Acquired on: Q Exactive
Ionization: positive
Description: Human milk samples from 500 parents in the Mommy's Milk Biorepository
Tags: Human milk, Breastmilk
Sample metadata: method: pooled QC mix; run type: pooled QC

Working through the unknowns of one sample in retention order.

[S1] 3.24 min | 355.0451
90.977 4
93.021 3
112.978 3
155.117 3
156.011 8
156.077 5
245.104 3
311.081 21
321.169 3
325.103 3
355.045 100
Ion formula probably C13H16N4O2PS2+. A better scan would help confirm this.

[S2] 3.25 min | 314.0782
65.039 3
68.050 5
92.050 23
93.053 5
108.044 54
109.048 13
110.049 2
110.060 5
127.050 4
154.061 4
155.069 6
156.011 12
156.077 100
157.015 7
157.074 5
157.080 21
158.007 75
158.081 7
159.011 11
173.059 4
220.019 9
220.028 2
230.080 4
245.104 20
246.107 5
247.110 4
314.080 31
Fragments with one fitting formula: 156.077 C6H10N3O2+, 108.044 C6H6NO+, 92.050 C6H6N+.

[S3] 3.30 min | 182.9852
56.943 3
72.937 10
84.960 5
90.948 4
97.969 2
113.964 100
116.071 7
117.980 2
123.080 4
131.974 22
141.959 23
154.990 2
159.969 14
Likely inorganic or metal-containing ion.
